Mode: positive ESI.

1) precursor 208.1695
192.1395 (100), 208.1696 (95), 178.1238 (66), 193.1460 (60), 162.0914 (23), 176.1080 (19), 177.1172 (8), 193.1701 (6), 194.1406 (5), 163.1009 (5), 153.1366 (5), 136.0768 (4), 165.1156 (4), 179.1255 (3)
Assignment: Best ion formula, uncertain: C13H22NO+. Observed at 17.3 min. Collision energy 15.
Peak assignments: 208.1696 = C13H22NO+ precursor | 193.1460 = C12H19NO+• | 192.1395 = C12H18NO+ loss of CH4 | 178.1238 = C11H16NO+ loss of C2H6 | 136.0768 = C8H10NO+ loss of C5H12
Candidates for C13H21NO [M+H]+, with the chance of each: 0.13 CC(C)(C)c1ccc(O)c(C(C)(C)C)n1 (in silico) | 0.87 not listed

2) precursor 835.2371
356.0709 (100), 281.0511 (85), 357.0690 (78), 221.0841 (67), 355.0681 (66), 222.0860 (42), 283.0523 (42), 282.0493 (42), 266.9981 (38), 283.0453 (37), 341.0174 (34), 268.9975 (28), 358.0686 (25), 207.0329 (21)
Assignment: Formula: undetermined. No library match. Observed at 17.3 min. Collision energy 15.

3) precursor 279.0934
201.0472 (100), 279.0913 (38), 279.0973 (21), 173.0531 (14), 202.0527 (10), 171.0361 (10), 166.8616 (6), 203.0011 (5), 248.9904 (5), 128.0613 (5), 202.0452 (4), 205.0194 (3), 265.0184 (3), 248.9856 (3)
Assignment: [M+H]+ of C18H15OP; best candidate, uncertain: Triphenylphosphine oxide, O=P(c1ccccc1)(c1ccccc1)c1ccccc1. Class: Benzene and substituted derivatives. This scan alone may not settle the call. Observed at 17.3 min. Collision energy 15.
Peak assignments: 279.0973 = C18H16OP+ precursor | 279.0913 = C18H16OP+ precursor | 201.0472 = C12H10OP+ loss of C6H6
Candidates for C18H15OP [M+H]+, with the chance of each: 0.54 Triphenylphosphine oxide, O=P(c1ccccc1)(c1ccccc1)c1ccccc1 | 0.46 not listed

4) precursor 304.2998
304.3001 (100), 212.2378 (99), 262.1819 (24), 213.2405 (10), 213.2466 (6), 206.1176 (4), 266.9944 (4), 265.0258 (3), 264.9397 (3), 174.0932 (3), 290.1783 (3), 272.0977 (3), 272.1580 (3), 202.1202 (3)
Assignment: Tentatively Benzododecinium, CCCCCCCCCCCC[N+](C)(C)Cc1ccccc1 or a related isomer (C21H38N, [M]+). Class: Benzene and substituted derivatives. Observed at 17.5 min. Collision energy 15.
Peak assignments: 304.3001 = C21H38N+ precursor | 212.2378 = C14H30N+ loss of C7H8
Candidates for C21H38N [M]+, with the chance of each: 0.56 Benzododecinium, CCCCCCCCCCCC[N+](C)(C)Cc1ccccc1 | 0.44 not listed

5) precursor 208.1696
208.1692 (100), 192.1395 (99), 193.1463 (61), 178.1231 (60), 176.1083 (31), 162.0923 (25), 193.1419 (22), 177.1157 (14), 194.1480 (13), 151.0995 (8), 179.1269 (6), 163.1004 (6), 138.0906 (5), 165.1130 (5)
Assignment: Best ion formula, uncertain: C13H22NO+. Observed at 17.6 min. Collision energy 15.
Peak assignments: 208.1692 = C13H22NO+ precursor | 193.1463 = C12H19NO+• | 192.1395 = C12H18NO+ loss of CH4 | 178.1231 = C11H16NO+ loss of C2H6
Candidates for C13H21NO [M+H]+, with the chance of each: 0.13 CC(C)(C)c1ccc(O)c(C(C)(C)C)n1 (in silico) | 0.87 not listed

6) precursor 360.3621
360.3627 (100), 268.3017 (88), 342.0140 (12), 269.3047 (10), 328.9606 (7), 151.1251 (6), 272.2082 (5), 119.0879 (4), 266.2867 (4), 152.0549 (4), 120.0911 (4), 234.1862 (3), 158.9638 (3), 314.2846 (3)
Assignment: Tentatively Cetalkonium, CCCCCCCCCCCCCCCC[N+](C)(C)Cc1ccccc1 or a related isomer (C25H46N, [M]+). Class: Benzene and substituted derivatives. Observed at 17.6 min. Collision energy 15.
Peak assignments: 360.3627 = C25H46N+ precursor | 268.3017 = C18H38N+ loss of C7H8
Candidates for C25H46N [M]+, with the chance of each: 0.56 Cetalkonium, CCCCCCCCCCCCCCCC[N+](C)(C)Cc1ccccc1 | 0.44 not listed

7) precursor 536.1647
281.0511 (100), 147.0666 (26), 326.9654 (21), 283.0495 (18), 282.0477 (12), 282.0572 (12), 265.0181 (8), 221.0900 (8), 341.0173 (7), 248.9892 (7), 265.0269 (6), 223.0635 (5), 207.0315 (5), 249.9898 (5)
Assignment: Likely siloxane background ion. Observed at 17.7 min. Collision energy 15.

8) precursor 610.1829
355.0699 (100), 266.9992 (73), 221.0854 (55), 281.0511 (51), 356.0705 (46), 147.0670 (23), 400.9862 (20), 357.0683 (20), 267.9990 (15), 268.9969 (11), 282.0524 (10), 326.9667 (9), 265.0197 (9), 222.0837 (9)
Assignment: By mass alone: 147.0670 C7H7N4+. Formula: undetermined. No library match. Observed at 17.8 min. Collision energy 15.

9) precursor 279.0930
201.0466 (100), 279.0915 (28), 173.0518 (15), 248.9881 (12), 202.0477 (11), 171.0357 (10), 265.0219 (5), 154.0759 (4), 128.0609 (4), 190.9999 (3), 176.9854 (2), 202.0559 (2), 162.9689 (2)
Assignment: Likely Triphenylphosphine oxide, O=P(c1ccccc1)(c1ccccc1)c1ccccc1 (C18H15OP, [M+H]+). Class: Benzene and substituted derivatives. This scan alone may not settle the call. Observed at 17.9 min. Collision energy 15.
Peak assignments: 279.0915 = C18H16OP+ precursor | 201.0466 = C12H10OP+ from *P(=O)(c1ccccc1)c1ccccc1
Candidates for C18H15OP [M+H]+, with the chance of each: 0.82 Triphenylphosphine oxide, O=P(c1ccccc1)(c1ccccc1)c1ccccc1 | 0.18 not listed

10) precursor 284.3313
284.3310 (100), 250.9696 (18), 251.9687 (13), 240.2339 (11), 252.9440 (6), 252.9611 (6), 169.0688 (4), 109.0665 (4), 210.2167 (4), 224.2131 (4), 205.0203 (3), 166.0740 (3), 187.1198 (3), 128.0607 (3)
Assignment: Formula: undetermined. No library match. Observed at 17.9 min. Collision energy 15.

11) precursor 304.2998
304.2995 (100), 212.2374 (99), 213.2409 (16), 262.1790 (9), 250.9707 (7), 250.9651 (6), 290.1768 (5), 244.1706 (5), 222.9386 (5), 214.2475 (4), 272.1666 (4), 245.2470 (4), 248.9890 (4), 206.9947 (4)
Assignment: Tentatively Benzododecinium, CCCCCCCCCCCC[N+](C)(C)Cc1ccccc1 or a related isomer (C21H38N, [M]+). Class: Benzene and substituted derivatives. This scan alone may not settle the call. Observed at 18.0 min. Collision energy 15.
Peak assignments: 304.2995 = C21H38N+ precursor | 212.2374 = C14H30N+ loss of C7H8
Candidates for C21H38N [M]+, with the chance of each: 0.53 Benzododecinium, CCCCCCCCCCCC[N+](C)(C)Cc1ccccc1 | 0.47 not listed

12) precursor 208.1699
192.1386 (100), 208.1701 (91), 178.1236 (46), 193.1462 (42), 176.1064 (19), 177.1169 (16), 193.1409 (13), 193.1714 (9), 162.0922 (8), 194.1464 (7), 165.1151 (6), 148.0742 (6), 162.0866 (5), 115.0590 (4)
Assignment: Best ion formula, uncertain: C13H22NO+. Observed at 18.1 min. Collision energy 15.
Peak assignments: 208.1701 = C13H22NO+ precursor | 193.1462 = C12H19NO+• | 192.1386 = C12H18NO+ loss of CH4 | 178.1236 = C11H16NO+ loss of C2H6
Candidates for C13H21NO [M+H]+, with the chance of each: 0.13 CC(C)(C)c1ccc(O)c(C(C)(C)C)n1 (in silico) | 0.87 not listed

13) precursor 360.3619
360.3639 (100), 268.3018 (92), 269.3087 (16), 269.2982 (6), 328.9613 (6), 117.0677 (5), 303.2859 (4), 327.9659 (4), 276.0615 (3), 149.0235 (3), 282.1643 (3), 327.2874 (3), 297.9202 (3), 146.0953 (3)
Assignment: Tentatively Cetalkonium, CCCCCCCCCCCCCCCC[N+](C)(C)Cc1ccccc1 or a related isomer (C25H46N, [M]+). Class: Benzene and substituted derivatives. Observed at 18.1 min. Collision energy 15.
Peak assignments: 360.3639 = C25H46N+ precursor | 268.3018 = C18H38N+ loss of C7H8
Candidates for C25H46N [M]+, with the chance of each: 0.56 Cetalkonium, CCCCCCCCCCCCCCCC[N+](C)(C)Cc1ccccc1 | 0.03 benzyl-diethyl-tetradecylazanium, CCCCCCCCCCCCCC[N+](CC)(CC)Cc1ccccc1 | 0.41 not listed

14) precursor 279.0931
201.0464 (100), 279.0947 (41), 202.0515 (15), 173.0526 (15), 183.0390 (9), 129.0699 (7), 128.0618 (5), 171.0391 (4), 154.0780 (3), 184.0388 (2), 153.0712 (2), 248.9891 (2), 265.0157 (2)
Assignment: [M+H]+ of C18H15OP; best candidate, uncertain: Triphenylphosphine oxide, O=P(c1ccccc1)(c1ccccc1)c1ccccc1. Class: Benzene and substituted derivatives. This scan alone may not settle the call. Observed at 18.2 min. Collision energy 15.
Peak assignments: 279.0947 = C18H16OP+ precursor | 201.0464 = C12H10OP+ loss of C6H6
Candidates for C18H15OP [M+H]+, with the chance of each: 0.70 Triphenylphosphine oxide, O=P(c1ccccc1)(c1ccccc1)c1ccccc1 | 0.30 not listed

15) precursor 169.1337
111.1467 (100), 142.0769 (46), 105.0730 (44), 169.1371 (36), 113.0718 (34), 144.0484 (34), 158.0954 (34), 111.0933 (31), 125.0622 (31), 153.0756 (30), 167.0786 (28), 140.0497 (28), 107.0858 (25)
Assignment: Mass differences fit C4H8 to 113.0718. By mass alone: 113.0718 C5H9N2O+, 107.0858 C8H11+. Formula: undetermined. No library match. Observed at 18.2 min. Collision energy 15.

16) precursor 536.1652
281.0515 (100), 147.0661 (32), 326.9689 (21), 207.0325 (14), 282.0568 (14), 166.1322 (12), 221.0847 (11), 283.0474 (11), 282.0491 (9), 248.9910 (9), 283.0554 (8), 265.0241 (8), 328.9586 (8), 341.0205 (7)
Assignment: Likely siloxane background ion. Observed at 18.3 min. Collision energy 15.

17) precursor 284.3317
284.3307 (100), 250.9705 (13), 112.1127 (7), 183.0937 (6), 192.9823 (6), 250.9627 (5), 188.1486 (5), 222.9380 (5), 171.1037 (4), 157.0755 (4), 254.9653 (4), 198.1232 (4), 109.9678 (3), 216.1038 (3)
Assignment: Formula: undetermined. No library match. Observed at 18.5 min. Collision energy 15.

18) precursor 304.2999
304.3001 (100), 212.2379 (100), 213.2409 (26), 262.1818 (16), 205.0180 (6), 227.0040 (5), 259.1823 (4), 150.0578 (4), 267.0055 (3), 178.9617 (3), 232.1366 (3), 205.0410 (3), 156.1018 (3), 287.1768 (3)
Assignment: Tentatively Benzododecinium, CCCCCCCCCCCC[N+](C)(C)Cc1ccccc1 or a related isomer (C21H38N, [M]+). Class: Benzene and substituted derivatives. Observed at 18.6 min. Collision energy 15.
Peak assignments: 304.3001 = C21H38N+ precursor | 212.2379 = C14H30N+ loss of C7H8
Candidates for C21H38N [M]+, with the chance of each: 0.56 Benzododecinium, CCCCCCCCCCCC[N+](C)(C)Cc1ccccc1 | 0.44 not listed

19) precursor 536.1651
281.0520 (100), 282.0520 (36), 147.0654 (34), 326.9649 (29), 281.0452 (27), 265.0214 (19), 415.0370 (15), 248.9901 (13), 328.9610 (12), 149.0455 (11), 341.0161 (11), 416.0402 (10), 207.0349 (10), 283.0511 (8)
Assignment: Likely siloxane background ion. Observed at 18.6 min. Collision energy 15.

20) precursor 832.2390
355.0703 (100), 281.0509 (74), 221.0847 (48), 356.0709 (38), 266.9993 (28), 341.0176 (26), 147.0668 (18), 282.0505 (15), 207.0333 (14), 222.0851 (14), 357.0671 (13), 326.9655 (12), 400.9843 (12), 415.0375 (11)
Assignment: By mass alone: 147.0668 C7H7N4+. Formula: undetermined. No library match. Observed at 18.7 min. Collision energy 15.

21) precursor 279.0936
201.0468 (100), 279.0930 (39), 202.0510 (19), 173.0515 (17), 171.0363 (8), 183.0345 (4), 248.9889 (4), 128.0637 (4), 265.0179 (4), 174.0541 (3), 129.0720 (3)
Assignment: [M+H]+ of C18H15OP; best candidate, uncertain: Triphenylphosphine oxide, O=P(c1ccccc1)(c1ccccc1)c1ccccc1. Class: Benzene and substituted derivatives. This scan alone may not settle the call. Observed at 18.7 min. Collision energy 15.
Peak assignments: 279.0930 = C18H16OP+ precursor | 201.0468 = C12H10OP+ loss of C6H6
Candidates for C18H15OP [M+H]+, with the chance of each: 0.70 Triphenylphosphine oxide, O=P(c1ccccc1)(c1ccccc1)c1ccccc1 | 0.30 not listed

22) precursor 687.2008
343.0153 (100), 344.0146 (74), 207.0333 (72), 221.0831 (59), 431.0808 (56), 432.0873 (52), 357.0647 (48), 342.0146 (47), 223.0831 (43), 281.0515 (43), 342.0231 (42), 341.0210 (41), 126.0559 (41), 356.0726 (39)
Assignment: By mass alone: 126.0559 C6H8NO2+. Formula: undetermined. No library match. Observed at 18.7 min. Collision energy 15.

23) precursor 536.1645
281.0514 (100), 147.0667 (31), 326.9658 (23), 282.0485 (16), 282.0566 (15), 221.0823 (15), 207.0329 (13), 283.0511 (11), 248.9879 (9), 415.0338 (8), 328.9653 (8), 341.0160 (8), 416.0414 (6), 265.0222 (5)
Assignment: Likely siloxane background ion. Observed at 18.9 min. Collision energy 15.

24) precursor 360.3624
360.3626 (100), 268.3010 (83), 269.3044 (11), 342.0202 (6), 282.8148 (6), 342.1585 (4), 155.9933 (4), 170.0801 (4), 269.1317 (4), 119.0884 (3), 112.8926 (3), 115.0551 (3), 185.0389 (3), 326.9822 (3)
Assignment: Tentatively Cetalkonium, CCCCCCCCCCCCCCCC[N+](C)(C)Cc1ccccc1 or a related isomer (C25H46N, [M]+). Class: Benzene and substituted derivatives. Observed at 19.0 min. Collision energy 15.
Peak assignments: 360.3626 = C25H46N+ precursor | 268.3010 = C18H38N+ loss of C7H8
Candidates for C25H46N [M]+, with the chance of each: 0.56 Cetalkonium, CCCCCCCCCCCCCCCC[N+](C)(C)Cc1ccccc1 | 0.03 benzyl-diethyl-tetradecylazanium, CCCCCCCCCCCCCC[N+](CC)(CC)Cc1ccccc1 | 0.41 not listed

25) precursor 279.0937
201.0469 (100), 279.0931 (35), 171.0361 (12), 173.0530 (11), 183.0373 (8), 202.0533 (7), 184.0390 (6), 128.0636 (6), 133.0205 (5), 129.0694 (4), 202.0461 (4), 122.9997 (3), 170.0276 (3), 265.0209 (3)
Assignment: [M+H]+ of C18H15OP; best candidate, uncertain: Triphenylphosphine oxide, O=P(c1ccccc1)(c1ccccc1)c1ccccc1. Class: Benzene and substituted derivatives. Observed at 19.0 min. Collision energy 15.
Peak assignments: 279.0931 = C18H16OP+ precursor | 201.0469 = C12H10OP+ loss of C6H6
Candidates for C18H15OP [M+H]+, with the chance of each: 0.69 Triphenylphosphine oxide, O=P(c1ccccc1)(c1ccccc1)c1ccccc1 | 0.31 not listed

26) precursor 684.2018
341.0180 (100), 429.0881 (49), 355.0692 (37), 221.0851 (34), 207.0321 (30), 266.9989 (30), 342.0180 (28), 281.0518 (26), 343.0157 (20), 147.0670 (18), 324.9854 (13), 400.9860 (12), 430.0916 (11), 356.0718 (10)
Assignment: By mass alone: 147.0670 C7H7N4+. Formula: undetermined. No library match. Observed at 19.0 min. Collision energy 15.

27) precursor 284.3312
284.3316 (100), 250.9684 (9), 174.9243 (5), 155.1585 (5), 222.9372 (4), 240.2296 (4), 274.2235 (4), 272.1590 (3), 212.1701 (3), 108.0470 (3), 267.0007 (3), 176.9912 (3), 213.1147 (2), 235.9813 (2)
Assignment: Formula: undetermined. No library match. Observed at 19.1 min. Collision energy 15.

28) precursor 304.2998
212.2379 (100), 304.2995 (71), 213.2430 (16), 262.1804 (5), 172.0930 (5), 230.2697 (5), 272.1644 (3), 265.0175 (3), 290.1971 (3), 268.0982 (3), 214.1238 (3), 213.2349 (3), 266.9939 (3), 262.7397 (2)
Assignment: Tentatively Benzododecinium, CCCCCCCCCCCC[N+](C)(C)Cc1ccccc1 or a related isomer (C21H38N, [M]+). Class: Benzene and substituted derivatives. This scan alone may not settle the call. Observed at 19.1 min. Collision energy 15.
Peak assignments: 304.2995 = C21H38N+ precursor | 212.2379 = C14H30N+ loss of C7H8
Candidates for C21H38N [M]+, with the chance of each: 0.32 Benzododecinium, CCCCCCCCCCCC[N+](C)(C)Cc1ccccc1 | 0.68 not listed

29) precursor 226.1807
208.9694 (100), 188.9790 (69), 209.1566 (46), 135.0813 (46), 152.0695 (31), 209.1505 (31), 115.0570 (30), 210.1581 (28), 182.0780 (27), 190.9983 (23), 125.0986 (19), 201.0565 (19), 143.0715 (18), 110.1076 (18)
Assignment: The ion is C13H24NO2+. This scan alone may not settle the call. Some main peaks are unassigned, so the spectrum may be mixed. Observed at 19.4 min. Collision energy 15.

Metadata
Acquired on: Waters SYNAPT G2-S
